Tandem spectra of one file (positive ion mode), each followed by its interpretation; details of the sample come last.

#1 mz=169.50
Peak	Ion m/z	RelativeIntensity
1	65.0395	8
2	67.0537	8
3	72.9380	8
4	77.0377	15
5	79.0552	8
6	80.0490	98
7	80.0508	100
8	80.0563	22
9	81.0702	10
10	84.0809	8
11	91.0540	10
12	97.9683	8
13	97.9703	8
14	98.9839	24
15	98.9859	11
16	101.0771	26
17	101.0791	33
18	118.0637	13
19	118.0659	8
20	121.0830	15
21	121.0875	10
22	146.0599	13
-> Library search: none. Formula: undetermined. tR 133 s.

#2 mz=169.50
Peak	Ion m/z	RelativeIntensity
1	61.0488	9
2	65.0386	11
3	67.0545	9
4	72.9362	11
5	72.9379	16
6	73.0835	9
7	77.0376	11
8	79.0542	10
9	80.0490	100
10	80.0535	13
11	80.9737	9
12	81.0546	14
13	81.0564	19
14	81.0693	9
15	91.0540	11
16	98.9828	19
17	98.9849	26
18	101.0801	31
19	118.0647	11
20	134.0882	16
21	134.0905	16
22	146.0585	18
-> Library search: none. Formula: undetermined. tR 133 s.

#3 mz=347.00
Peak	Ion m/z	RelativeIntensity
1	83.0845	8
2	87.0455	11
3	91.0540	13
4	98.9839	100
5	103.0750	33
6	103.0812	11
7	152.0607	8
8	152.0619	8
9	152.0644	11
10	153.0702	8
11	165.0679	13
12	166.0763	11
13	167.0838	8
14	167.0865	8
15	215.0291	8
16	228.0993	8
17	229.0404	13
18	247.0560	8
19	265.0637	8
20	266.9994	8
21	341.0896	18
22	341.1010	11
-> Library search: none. Formula: undetermined. Small ions: 103.0750 C5H11O2+, 91.0540 C7H7+. tR 133 s.

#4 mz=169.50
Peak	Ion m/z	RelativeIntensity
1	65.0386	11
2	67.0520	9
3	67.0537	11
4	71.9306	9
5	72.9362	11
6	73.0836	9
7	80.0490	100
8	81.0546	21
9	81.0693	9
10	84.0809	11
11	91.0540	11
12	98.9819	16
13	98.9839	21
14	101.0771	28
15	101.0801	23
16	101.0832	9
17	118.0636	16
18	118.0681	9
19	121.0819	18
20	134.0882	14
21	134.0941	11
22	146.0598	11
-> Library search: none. Formula: undetermined. tR 133 s.

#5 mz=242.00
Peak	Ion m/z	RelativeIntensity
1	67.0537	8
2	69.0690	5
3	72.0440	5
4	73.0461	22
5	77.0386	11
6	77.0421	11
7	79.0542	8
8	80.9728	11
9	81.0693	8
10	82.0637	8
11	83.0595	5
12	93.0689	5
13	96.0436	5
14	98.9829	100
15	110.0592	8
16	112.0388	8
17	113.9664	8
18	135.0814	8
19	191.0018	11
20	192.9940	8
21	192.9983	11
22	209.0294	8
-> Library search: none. Formula: undetermined. tR 134 s.

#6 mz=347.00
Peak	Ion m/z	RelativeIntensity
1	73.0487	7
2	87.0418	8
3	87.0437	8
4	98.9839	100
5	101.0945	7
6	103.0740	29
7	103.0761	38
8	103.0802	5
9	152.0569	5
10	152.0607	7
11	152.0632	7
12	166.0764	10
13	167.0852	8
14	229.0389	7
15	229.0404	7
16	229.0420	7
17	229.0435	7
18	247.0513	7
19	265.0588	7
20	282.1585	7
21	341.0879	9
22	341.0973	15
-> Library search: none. Formula: undetermined. Small ions: 87.0437 C4H7O2+. tR 134 s.

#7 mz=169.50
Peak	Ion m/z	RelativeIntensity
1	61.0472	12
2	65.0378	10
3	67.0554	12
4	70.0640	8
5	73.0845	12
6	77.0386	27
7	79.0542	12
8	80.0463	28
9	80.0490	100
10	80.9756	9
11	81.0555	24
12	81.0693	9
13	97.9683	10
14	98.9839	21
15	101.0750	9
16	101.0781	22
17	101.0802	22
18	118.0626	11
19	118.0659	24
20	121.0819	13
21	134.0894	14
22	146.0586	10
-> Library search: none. Formula: undetermined. tR 134 s.

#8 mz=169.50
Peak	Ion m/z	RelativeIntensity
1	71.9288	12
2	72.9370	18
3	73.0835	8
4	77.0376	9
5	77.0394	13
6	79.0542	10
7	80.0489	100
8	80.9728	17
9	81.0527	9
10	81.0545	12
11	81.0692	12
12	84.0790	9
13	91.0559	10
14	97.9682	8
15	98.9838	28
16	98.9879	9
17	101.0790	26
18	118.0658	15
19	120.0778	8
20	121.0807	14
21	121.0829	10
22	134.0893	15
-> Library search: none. Formula: undetermined. tR 134 s.

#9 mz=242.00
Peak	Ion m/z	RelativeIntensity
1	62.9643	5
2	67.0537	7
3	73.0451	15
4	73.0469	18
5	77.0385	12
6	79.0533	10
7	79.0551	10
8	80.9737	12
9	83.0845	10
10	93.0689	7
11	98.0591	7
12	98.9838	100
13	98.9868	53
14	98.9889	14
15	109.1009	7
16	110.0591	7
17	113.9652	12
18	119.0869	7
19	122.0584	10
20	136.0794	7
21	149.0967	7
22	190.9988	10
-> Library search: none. Formula: undetermined. tR 134 s.

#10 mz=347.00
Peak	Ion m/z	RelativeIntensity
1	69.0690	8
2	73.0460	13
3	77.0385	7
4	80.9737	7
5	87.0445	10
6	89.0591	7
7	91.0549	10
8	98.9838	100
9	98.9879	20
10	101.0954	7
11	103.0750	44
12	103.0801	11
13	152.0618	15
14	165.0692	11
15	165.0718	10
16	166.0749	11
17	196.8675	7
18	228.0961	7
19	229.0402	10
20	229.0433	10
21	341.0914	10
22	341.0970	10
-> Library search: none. Formula: undetermined. Small ions: 87.0445 C4H7O2+, 77.0385 C6H5+. tR 134 s.

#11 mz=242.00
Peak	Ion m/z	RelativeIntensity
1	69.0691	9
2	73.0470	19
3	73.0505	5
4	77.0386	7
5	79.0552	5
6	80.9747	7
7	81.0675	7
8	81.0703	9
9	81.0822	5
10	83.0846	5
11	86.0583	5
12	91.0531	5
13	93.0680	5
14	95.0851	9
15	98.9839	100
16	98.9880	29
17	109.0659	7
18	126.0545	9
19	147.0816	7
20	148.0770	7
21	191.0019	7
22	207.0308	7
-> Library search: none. Formula: undetermined. tR 135 s.

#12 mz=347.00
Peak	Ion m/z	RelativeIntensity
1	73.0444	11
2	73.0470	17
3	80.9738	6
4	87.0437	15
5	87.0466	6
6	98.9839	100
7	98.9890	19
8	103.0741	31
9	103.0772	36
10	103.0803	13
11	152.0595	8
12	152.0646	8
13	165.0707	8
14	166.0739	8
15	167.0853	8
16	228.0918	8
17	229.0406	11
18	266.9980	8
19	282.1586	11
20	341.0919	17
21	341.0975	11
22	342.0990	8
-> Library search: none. Formula: undetermined. Small ions: 87.0437 C4H7O2+. tR 135 s.

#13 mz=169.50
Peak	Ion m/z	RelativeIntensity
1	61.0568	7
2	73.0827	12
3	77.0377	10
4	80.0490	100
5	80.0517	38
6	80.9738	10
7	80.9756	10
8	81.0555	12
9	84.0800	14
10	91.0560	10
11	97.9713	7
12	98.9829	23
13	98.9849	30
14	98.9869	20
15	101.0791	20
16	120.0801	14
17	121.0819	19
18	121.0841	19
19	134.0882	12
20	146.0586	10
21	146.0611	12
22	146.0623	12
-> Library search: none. Formula: undetermined. tR 135 s.

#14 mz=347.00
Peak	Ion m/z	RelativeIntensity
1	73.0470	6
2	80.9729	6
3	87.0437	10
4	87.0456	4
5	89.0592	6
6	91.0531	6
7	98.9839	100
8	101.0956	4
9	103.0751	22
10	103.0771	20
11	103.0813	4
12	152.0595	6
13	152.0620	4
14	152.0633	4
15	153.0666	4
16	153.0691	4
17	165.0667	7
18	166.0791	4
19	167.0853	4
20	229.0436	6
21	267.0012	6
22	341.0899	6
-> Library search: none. Formula: undetermined. Small ions: 103.0751 C5H11O2+, 87.0437 C4H7O2+. tR 136 s.

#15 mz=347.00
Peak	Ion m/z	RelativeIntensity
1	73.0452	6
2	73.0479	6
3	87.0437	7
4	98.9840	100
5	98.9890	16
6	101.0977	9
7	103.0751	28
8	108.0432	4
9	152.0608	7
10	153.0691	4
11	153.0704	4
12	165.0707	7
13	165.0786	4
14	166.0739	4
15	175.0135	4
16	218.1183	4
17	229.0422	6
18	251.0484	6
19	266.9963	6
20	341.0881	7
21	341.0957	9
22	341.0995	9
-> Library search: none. Formula: undetermined. Small ions: 103.0751 C5H11O2+, 87.0437 C4H7O2+. tR 136 s.

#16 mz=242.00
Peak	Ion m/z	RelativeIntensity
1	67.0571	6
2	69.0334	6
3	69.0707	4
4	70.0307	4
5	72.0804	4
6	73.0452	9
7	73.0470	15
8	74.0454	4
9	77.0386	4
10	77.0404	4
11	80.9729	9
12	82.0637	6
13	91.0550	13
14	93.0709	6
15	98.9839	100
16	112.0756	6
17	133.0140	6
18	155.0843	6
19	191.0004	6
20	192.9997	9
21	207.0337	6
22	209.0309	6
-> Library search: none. Formula: undetermined. tR 137 s.

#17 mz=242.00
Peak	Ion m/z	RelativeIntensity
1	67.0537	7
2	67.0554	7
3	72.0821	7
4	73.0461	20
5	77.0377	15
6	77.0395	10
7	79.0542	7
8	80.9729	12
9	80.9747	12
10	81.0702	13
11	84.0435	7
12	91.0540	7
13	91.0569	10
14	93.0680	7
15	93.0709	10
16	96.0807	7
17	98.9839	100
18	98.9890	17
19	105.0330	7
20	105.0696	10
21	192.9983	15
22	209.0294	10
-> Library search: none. Formula: undetermined. tR 137 s.

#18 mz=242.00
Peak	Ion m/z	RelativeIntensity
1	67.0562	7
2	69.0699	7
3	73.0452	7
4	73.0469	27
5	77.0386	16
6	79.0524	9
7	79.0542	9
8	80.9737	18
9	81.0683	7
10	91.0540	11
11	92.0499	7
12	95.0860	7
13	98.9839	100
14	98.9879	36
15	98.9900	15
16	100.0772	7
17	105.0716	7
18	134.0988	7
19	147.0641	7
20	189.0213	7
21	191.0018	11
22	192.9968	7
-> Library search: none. Formula: undetermined. tR 138 s.

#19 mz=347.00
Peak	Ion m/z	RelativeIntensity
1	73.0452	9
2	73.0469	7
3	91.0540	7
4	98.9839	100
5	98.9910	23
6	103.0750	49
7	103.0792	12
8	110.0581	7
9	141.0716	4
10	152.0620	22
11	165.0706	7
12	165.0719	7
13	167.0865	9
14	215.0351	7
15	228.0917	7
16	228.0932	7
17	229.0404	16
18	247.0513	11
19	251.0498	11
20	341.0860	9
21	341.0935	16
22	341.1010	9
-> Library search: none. Formula: undetermined. Small ions: 103.0750 C5H11O2+, 91.0540 C7H7+. tR 139 s.

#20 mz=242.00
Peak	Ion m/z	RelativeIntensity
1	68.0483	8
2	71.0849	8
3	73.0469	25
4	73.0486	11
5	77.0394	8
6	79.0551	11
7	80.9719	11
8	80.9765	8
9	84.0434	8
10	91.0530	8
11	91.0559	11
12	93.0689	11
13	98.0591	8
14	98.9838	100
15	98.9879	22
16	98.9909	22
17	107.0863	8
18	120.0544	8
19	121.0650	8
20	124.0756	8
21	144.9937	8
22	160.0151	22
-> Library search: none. Formula: undetermined. tR 140 s.

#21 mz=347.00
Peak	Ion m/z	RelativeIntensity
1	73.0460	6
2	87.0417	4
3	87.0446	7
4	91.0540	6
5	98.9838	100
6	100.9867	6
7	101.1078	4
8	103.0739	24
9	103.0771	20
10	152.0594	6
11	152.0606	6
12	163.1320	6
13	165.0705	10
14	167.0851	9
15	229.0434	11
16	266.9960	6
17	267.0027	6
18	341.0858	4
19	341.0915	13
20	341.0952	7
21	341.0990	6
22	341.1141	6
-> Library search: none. Formula: undetermined. Small ions: 91.0540 C7H7+, 87.0446 C4H7O2+. tR 140 s.

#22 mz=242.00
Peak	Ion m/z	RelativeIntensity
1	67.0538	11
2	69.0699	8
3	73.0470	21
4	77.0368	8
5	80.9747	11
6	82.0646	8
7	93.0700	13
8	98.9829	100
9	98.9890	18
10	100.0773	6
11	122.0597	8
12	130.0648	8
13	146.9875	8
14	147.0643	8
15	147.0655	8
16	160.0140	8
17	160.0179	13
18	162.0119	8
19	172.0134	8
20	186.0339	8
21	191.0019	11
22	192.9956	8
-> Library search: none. Formula: undetermined. tR 141 s.

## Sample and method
Species named by the depositors: Water
Preparation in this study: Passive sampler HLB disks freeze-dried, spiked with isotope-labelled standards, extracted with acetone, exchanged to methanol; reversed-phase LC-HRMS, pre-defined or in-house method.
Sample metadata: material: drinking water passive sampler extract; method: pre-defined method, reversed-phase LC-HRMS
